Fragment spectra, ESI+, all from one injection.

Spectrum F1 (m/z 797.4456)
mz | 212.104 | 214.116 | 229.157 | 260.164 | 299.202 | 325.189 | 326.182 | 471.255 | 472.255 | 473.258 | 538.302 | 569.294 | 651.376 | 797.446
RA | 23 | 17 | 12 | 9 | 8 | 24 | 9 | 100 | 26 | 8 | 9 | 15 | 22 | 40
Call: Ion formula probably C35H61N10O11+. RT 216 s.
Annotated peaks: 212.104 C9H14N3O3+; 797.446 C35H61N10O11+ (precursor)

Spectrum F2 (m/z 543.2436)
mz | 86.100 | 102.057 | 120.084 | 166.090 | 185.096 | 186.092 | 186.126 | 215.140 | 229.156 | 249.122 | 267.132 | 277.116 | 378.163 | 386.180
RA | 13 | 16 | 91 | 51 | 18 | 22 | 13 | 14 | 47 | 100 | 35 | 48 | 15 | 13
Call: Ion C27H35N4O8+, likely [M+H]+ of C27H34N4O8; structure open. This scan alone may not settle the call. RT 217 s.
Annotated peaks: 102.057 C4H8NO2+; 185.096 C13H13O+; 186.092 C12H12NO+; 186.126 C13H16N+; 215.140 C10H19N2O3+; 229.156 C11H21N2O3+; 386.180 C18H28NO8+ (C9H7N3 lost)

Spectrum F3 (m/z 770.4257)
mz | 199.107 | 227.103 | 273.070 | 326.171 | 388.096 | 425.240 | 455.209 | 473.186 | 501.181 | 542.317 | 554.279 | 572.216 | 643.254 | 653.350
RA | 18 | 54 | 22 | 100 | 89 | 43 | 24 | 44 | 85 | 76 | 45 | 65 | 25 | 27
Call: Ion C35H60N7O12+, likely [M+H]+ of C35H59N7O12; structure open. RT 230 s.
Annotated peaks: 501.181 C20H29N4O11+; 572.216 C23H34N5O12+ (C12H26N2 lost)

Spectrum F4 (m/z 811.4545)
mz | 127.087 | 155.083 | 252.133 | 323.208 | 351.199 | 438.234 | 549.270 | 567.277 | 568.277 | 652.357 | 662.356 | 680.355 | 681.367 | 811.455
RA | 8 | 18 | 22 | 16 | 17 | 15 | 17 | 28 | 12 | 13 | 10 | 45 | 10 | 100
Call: Ion formula probably C37H63N8O12+. RT 234 s.
Annotated peaks: 127.087 C6H11N2O+; 155.083 C7H11N2O2+; 680.355 C32H50N5O11+ (C5H13N3O lost); 811.455 C37H63N8O12+ (precursor)

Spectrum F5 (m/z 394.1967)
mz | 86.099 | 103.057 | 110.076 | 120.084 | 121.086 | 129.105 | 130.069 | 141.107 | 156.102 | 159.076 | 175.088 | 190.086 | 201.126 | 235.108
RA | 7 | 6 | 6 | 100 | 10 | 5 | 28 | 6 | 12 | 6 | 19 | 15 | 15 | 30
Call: The ion is C19H28N3O6+. Some main peaks are unassigned, so the spectrum may be mixed. RT 221 s.

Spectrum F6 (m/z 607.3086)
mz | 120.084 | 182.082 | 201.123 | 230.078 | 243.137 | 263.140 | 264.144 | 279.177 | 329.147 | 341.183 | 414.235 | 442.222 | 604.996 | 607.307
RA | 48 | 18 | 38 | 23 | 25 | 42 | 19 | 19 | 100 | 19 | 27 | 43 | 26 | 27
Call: Ion C28H43N6O9+, likely [M+H]+ of C28H42N6O9; structure open. This scan alone may not settle the call. RT 223 s.
Annotated peaks: 182.082 C9H12NO3+; 201.123 C9H17N2O3+; 230.078 C8H12N3O5+; 263.140 C14H19N2O3+; 607.307 C28H43N6O9+ (precursor)

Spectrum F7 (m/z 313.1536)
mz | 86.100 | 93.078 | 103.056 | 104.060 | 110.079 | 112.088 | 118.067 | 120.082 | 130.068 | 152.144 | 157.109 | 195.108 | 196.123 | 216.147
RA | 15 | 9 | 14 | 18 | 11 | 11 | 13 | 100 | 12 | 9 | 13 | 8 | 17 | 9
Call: [M+H]+ of C18H20N2O3; a weak lead is Phe-Phe, NC(Cc1ccccc1)C(=O)NC(Cc1ccccc1)C(=O)O or something close to it. Likely class: Carboxylic acids and derivatives. RT 216 s.
Annotated peaks: 103.056 C8H7+; 120.082 C8H10N+ (C10H11NO3 lost)
Structure candidates for C18H20N2O3 [M+H]+, most likely first: Phe-Phe, NC(Cc1ccccc1)C(=O)NC(Cc1ccccc1)C(=O)O, p=0.56; not listed, p=0.44

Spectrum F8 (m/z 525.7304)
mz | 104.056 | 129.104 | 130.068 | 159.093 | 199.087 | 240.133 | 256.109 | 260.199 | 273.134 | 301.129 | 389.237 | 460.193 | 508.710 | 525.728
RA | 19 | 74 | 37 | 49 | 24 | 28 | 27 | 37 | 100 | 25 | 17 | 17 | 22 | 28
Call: Losses from the precursor: NH3 to 508.710. By mass alone: 129.104 C6H13N2O+. RT 222 s.

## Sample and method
Source: Homo sapiens
Mass spectrometer: maXis
Study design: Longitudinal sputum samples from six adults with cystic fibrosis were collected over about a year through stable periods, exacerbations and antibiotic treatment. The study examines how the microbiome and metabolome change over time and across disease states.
Sample metadata: material: sputum; method: Bruker maXis Impact II, C18 reversed-phase LC-MS/MS; clinical group: cystic fibrosis; extract: ethyl acetate and methanol
Title: Longitudinal CF Sputum Samples
